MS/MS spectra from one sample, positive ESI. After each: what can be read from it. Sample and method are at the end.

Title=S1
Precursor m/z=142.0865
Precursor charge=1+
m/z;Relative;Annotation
55.0548;0.070;C4H7+
56.9427;0.155;
68.0499;0.031;C4H6N+
70.0655;0.091;C4H8N+
72.0812;0.371;C4H10N+
72.8851;0.034;
72.9374;0.133;
79.0546;0.062;C6H7+
81.0700;0.096;C6H9+
82.0290;0.050;C4H4NO+
82.0653;0.212;C5H8N+
84.0447;0.059;C4H6NO+
84.0811;0.067;C5H10N+
85.0761;0.085;
96.0445;0.071;C5H6NO+
96.0809;0.151;C6H10N+
97.0651;0.049;C6H9O+
97.0762;0.044;
97.9688;0.140;
98.0603;0.130;C5H8NO+
99.0635;0.056;
99.0919;0.578;
100.0757;0.143;C5H10NO+
110.0603;0.463;C6H8NO+
113.0712;0.045;
113.9640;0.676;
114.0917;0.228;C6H12NO+
124.0760;0.551;C7H10NO+
125.0600;0.089;C7H9O2+
125.0707;0.068;
131.9746;0.052;
142.0867;1.000;precursor
ID: Likely formula C7H11NO2 ([M+H]+, ion C7H12NO2+). tR 0.6 min.

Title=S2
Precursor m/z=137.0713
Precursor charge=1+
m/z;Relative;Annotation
55.0547;0.339;C4H7+
56.0501;0.227;C3H6N+
70.0654;0.572;C4H8N+
80.0498;0.275;C5H6N+
81.0336;0.253;C5H5O+
84.0557;0.436;
85.0761;1.000;
86.0603;0.345;
96.0557;0.276;
96.0681;0.252;
98.0602;0.959;C5H8NO+
110.0605;0.324;C6H8NO+
111.0556;0.265;C5H7N2O+
111.0916;0.250;
112.0759;0.285;
117.9770;0.180;
121.0764;0.210;
ID: Tentative composition C7H9N2O+. tR 0.6 min.

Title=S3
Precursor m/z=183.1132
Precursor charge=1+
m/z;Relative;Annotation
70.0655;0.401;C4H8N+
72.0812;0.105;C4H10N+
72.9373;0.067;
84.0810;0.122;C5H10N+
94.0290;0.082;C5H4NO+
97.9689;0.106;
101.9502;0.073;
110.0601;0.164;C6H8NO+
111.0920;0.065;C6H11N2+
112.0395;0.089;C5H6NO2+
113.9640;0.889;
123.0557;0.091;C6H7N2O+
123.0917;0.104;C7H11N2+
124.0398;0.077;C6H6NO2+
124.0762;0.289;C7H10NO+
131.9746;0.065;
137.0713;0.281;C7H9N2O+
137.1078;0.088;C8H13N2+
138.0556;0.178;C7H8NO2+
138.0918;0.323;C8H12NO+
139.0869;0.070;C7H11N2O+
141.1026;0.097;C7H13N2O+
141.9590;0.289;
150.1027;0.145;
151.0867;0.125;C8H11N2O+
152.0709;0.132;C8H10NO2+
152.1071;0.077;
153.1019;0.076;C8H13N2O+
155.1178;0.069;C8H15N2O+
165.0662;0.430;
165.1027;0.338;C9H13N2O+
165.1391;0.082;
166.0503;0.093;
166.0866;0.342;C9H12NO2+
166.1225;0.163;
183.1133;1.000;precursor
ID: Tentative composition C9H15N2O2+. This scan alone may not settle the call. tR 0.6 min.

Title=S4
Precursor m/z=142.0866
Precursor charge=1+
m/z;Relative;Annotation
55.0548;0.131;C4H7+
58.0656;0.156;C3H8N+
62.9493;0.071;
63.9687;0.081;
70.0656;0.540;C4H8N+
71.0495;0.141;C4H7O+
72.0812;0.579;C4H10N+
81.0700;0.426;C6H9+
82.0650;0.086;C5H8N+
84.0445;0.114;C4H6NO+
84.0808;0.517;C5H10N+
84.9600;0.866;
85.0651;0.606;C5H9O+
86.0966;0.139;C5H12N+
88.0759;0.858;C4H10NO+
98.0602;0.279;C5H8NO+
99.0442;0.387;C5H7O2+
100.0758;0.254;C5H10NO+
100.1119;0.156;
101.0791;0.101;
102.0914;0.488;
111.0558;0.178;
111.0635;0.070;
112.0389;0.084;C5H6NO2+
125.0798;0.111;
126.0917;0.716;
127.0391;1.000;
ID: Ion formula C7H12NO2+; adduct and structure open. tR 0.6 min.

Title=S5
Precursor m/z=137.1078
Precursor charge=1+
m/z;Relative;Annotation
53.0392;0.136;C4H5+
54.9387;0.112;
56.0498;0.141;C3H6N+
70.0656;0.728;C4H8N+
80.0496;0.285;C5H6N+
82.0441;0.131;
82.0652;0.388;C5H8N+
83.0606;0.160;C4H7N2+
85.0762;0.359;C4H9N2+
94.0655;1.000;C6H8N+
97.0761;0.220;C5H9N2+
98.0603;0.386;
110.0717;0.285;
111.0920;0.312;C6H11N2+
121.0761;0.148;C7H9N2+
122.0604;0.309;
ID: Tentative composition C8H13N2+. tR 0.6 min.

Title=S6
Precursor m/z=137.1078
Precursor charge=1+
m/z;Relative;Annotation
81.0447;0.017;C4H5N2+
95.0603;0.033;C5H7N2+
96.0443;0.019;
110.0716;0.018;
120.0554;0.013;
120.0810;0.014;C8H10N+
137.1078;1.000;precursor
ID: Tentative composition C8H13N2+. tR 0.6 min.
Ranked candidates for C8H12N2 [M+H]+: 2-isobutylpyrazine, CC(C)Cc1cnccn1: 10%; not listed: 90%

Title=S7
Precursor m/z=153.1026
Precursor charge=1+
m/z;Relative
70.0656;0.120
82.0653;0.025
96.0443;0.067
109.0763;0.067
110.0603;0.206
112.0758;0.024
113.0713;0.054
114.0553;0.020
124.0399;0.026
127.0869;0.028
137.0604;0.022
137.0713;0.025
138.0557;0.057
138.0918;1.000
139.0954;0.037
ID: Ion formula C8H13N2O+; adduct and structure open. tR 0.7 min.

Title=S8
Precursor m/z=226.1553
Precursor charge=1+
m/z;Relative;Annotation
50.8947;0.023;
70.0655;1.000;C4H8N+
72.0812;0.079;C4H10N+
84.0445;0.044;C4H6NO+
84.0810;0.078;C5H10N+
85.0652;0.031;
86.0966;0.250;C5H12N+
98.0602;0.055;C5H8NO+
100.0759;0.048;C5H10NO+
112.0758;0.050;C6H10NO+
115.0870;0.278;C5H11N2O+
116.0710;0.083;C5H10NO2+
127.0866;0.022;
128.0908;0.025;
129.1030;0.030;
140.0713;0.052;C7H10NO2+
154.0858;0.027;
165.1135;0.128;
182.0788;0.021;
183.1132;0.083;C9H15N2O2+
183.1497;0.065;C10H19N2O+
196.1098;0.036;
197.1407;0.180;
211.1434;0.136;
ID: Tentative composition C11H20N3O2+. tR 0.7 min.

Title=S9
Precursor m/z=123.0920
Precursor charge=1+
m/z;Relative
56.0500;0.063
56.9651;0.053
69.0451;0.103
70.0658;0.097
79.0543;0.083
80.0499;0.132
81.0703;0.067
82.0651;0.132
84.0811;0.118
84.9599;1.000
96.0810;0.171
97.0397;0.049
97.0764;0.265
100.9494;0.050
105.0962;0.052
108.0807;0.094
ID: Tentative composition C7H11N2+. Much of the strong signal is not assigned to this ion. tR 0.7 min.

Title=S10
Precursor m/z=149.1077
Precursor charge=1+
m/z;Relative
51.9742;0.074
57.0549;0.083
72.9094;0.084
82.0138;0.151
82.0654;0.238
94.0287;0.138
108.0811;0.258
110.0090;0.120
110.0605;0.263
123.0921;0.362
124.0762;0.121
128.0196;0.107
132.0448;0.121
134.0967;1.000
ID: Ion formula C9H13N2+; adduct and structure open. tR 0.7 min.

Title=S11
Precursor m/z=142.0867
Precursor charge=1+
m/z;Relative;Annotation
56.9428;0.216;
58.0657;0.158;C3H8N+
66.9531;0.039;
69.0339;0.041;C4H5O+
70.0655;0.142;C4H8N+
72.0811;0.103;C4H10N+
72.9375;0.192;
74.9529;0.078;
82.0654;0.226;C5H8N+
85.0763;0.061;
90.9479;0.044;
96.0448;0.046;C5H6NO+
96.0809;0.270;C6H10N+
97.0653;0.041;C6H9O+
97.9691;0.080;
98.0602;0.059;C5H8NO+
99.0916;0.346;
100.0759;0.191;C5H10NO+
101.9510;0.055;
110.0604;0.194;C6H8NO+
113.9640;0.898;
114.0916;0.352;C6H12NO+
124.0762;0.276;C7H10NO+
125.0603;0.108;C7H9O2+
131.9747;0.102;
142.0867;1.000;precursor
ID: Likely formula C7H11NO2 ([M+H]+, ion C7H12NO2+). tR 0.7 min.

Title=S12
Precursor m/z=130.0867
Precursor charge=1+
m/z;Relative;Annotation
56.0500;0.091;C3H6N+
59.0497;0.059;C3H7O+
69.0701;0.028;
70.0654;0.379;C4H8N+
70.8875;0.033;
71.0495;0.630;C4H7O+
72.0811;0.104;C4H10N+
84.0810;0.176;C5H10N+
85.0650;0.054;C5H9O+
88.0758;0.082;C4H10NO+
88.9530;0.050;
97.0077;0.046;
98.0602;1.000;C5H8NO+
99.0443;0.091;C5H7O2+
130.0867;0.548;precursor
ID: Likely formula C6H11NO2 ([M+H]+, ion C6H12NO2+). tR 0.7 min.

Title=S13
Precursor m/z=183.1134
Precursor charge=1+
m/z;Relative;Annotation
70.0655;0.651;C4H8N+
72.0811;0.124;C4H10N+
72.9375;0.093;
82.0653;0.092;C5H8N+
84.0450;0.081;C4H6NO+
84.0810;0.224;C5H10N+
86.0967;0.114;C5H12N+
96.0446;0.071;C5H6NO+
96.0809;0.098;C6H10N+
98.0603;0.071;C5H8NO+
101.9501;0.083;
110.0600;0.176;C6H8NO+
113.0712;0.085;C5H9N2O+
113.9640;1.000;
123.0921;0.071;C7H11N2+
124.0399;0.076;C6H6NO2+
124.0761;0.428;C7H10NO+
125.0717;0.072;C6H9N2O+
127.0870;0.073;C6H11N2O+
131.9744;0.098;
137.0714;0.110;C7H9N2O+
137.1076;0.076;C8H13N2+
138.0554;0.115;C7H8NO2+
138.0915;0.257;C8H12NO+
139.0865;0.071;C7H11N2O+
141.1027;0.142;C7H13N2O+
141.9588;0.290;
151.0867;0.091;C8H11N2O+
152.0710;0.140;C8H10NO2+
152.1072;0.090;
155.1182;0.112;C8H15N2O+
165.0664;0.157;
165.1025;0.493;C9H13N2O+
166.0867;0.258;C9H12NO2+
166.1232;0.306;
183.1134;0.781;precursor
ID: Tentative composition C9H15N2O2+. This scan alone may not settle the call. tR 0.7 min.

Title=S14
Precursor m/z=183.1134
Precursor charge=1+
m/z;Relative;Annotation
70.0655;0.344;C4H8N+
72.0812;0.104;C4H10N+
82.0652;0.053;C5H8N+
84.0810;0.187;C5H10N+
84.9598;0.069;
86.0601;0.039;
86.0967;0.143;C5H12N+
98.0603;0.053;C5H8NO+
100.0759;0.205;C5H10NO+
109.0289;0.049;C6H5O2+
109.0651;0.056;C7H9O+
110.0604;0.045;C6H8NO+
110.0966;0.079;C7H12N+
112.0760;0.273;C6H10NO+
114.0914;0.060;C6H12NO+
115.0869;1.000;C5H11N2O+
124.0762;0.065;C7H10NO+
125.0712;0.065;C6H9N2O+
125.1077;0.100;C7H13N2+
126.0553;0.046;C6H8NO2+
126.0919;0.171;C7H12NO+
129.1025;0.070;C6H13N2O+
139.0870;0.136;C7H11N2O+
140.0711;0.177;C7H10NO2+
140.1075;0.247;C8H14NO+
141.1029;0.075;C7H13N2O+
143.0818;0.039;
143.1184;0.078;
153.1028;0.058;C8H13N2O+
154.0865;0.403;C8H12NO2+
166.0862;0.052;C9H12NO2+
167.0814;0.047;C8H11N2O2+
167.1175;0.139;
168.0480;0.039;
168.1022;0.309;
168.1385;0.173;
ID: Tentative composition C9H15N2O2+. tR 0.7 min.

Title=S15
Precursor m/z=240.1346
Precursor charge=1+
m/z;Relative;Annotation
70.0655;1.000;C4H8N+
71.0689;0.048;
72.0812;0.125;C4H10N+
83.0608;0.050;C4H7N2+
84.0446;0.042;C4H6NO+
84.0812;0.146;C5H10N+
86.0602;0.082;C4H8NO+
86.0966;0.290;C5H12N+
98.0602;0.060;C5H8NO+
98.0966;0.174;C6H12N+
100.0761;0.062;C5H10NO+
112.0759;0.422;C6H10NO+
114.0553;0.047;C5H8NO2+
115.0868;0.157;C5H11N2O+
116.0710;0.115;C5H10NO2+
126.0553;0.095;C6H8NO2+
127.0869;0.064;C6H11N2O+
128.1071;0.066;C7H14NO+
129.1027;0.339;C6H13N2O+
139.0868;0.053;C7H11N2O+
140.0711;0.384;C7H10NO2+
143.1181;0.199;C7H15N2O+
145.1340;0.125;
153.0668;0.043;C7H9N2O2+
154.0501;0.054;C7H8NO3+
155.0815;0.063;C7H11N2O2+
162.0542;0.043;
183.1137;0.064;C9H15N2O2+
183.1496;0.096;
196.1451;0.047;C10H18N3O+
197.0924;0.080;C9H13N2O3+
197.1293;0.099;C10H17N2O2+
211.1076;0.043;C10H15N2O3+
224.1414;0.041;
225.1237;0.053;
225.1590;0.139;
ID: Likely formula C11H17N3O3 ([M+H]+, ion C11H18N3O3+). This scan alone may not settle the call. tR 0.7 min.
Ranked candidates for C11H17N3O3 [M+H]+: O=C1CCC(C(=O)NCC(=O)N2CCCC2)N1: 19%; not listed: 81%

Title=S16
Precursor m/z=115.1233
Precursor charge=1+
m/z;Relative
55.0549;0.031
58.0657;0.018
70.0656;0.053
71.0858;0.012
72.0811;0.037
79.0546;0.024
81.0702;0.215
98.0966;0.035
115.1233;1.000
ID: Likely formula C6H14N2 ([M+H]+, ion C6H15N2+). tR 0.7 min.

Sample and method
Organism or sample type: Homo sapiens
Instrument: Q Exactive
Sample: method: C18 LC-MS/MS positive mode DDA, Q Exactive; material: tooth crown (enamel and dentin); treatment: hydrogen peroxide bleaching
Data set: phase 3 300 human teeth samples
MassIVE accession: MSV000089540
